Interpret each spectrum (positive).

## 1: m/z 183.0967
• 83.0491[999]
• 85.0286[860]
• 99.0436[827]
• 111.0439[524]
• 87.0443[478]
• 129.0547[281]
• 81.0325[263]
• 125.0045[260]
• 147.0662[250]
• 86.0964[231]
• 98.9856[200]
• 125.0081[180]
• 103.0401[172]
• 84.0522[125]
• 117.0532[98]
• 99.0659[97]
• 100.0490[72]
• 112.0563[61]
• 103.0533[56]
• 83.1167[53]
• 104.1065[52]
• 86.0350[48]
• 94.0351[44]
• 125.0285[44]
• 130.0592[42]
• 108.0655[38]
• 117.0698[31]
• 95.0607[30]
Fragments with one fitting formula: 117.0532 C5H9O3+, 104.1065 C5H14NO+. RT = 44 s

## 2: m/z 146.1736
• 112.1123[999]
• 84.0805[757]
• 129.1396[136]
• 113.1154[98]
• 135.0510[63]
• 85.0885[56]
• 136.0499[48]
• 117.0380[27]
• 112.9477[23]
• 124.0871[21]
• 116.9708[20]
Not annotated. RT = 33 s

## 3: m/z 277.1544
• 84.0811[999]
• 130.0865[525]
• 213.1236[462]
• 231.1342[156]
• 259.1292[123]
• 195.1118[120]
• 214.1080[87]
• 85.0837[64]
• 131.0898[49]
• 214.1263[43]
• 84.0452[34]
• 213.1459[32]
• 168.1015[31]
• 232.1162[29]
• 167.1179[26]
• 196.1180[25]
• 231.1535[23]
Fragments with one fitting formula: 84.0811 C5H10N+. Often a marker: 84.0811 (lysine or pipecolate immonium); isomers are possible. Formula candidates: C15H21N2O3+ (61% of fragment height); C10H21N4O5+ (78% of fragment height). RT = 43 s

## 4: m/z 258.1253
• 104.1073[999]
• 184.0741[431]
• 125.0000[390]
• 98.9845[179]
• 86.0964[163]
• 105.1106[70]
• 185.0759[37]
Fragments with one fitting formula: 104.1073 C5H14NO+, 86.0964 C5H12N+. Often a marker: 104.1073 (choline); isomers are possible. RT = 44 s

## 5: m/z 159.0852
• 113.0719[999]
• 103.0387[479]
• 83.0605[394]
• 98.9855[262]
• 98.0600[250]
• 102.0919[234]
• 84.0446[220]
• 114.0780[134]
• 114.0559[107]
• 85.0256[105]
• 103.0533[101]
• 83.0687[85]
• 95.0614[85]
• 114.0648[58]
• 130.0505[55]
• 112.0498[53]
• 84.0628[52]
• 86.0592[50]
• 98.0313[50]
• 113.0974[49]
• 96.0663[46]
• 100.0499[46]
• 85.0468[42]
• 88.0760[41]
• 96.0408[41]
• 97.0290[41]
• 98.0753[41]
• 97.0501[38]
Fragments with one fitting formula: 86.0592 C4H8NO+. RT = 46 s

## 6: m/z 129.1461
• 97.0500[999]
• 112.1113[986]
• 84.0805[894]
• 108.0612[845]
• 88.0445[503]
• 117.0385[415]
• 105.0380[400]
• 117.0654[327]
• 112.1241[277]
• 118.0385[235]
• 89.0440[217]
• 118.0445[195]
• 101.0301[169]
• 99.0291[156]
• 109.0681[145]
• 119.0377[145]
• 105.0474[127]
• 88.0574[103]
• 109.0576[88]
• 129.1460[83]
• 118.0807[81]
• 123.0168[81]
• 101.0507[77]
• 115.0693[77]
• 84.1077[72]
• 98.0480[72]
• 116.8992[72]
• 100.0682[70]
No annotation. RT = 34 s

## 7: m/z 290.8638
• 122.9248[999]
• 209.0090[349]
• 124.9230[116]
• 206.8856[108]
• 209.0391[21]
Reads as inorganic or metal-containing ion. RT = 38 s

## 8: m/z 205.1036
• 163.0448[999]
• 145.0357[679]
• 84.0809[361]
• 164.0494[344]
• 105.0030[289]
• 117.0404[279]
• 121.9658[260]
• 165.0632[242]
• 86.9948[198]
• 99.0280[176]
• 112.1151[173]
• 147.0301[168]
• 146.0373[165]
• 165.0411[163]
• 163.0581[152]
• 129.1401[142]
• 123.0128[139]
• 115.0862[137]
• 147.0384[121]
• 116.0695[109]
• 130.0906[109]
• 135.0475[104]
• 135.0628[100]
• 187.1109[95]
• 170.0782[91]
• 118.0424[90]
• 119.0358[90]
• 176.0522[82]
Fragments with one fitting formula: 129.1401 C7H17N2+, 115.0862 C5H11N2O+. RT = 36 s
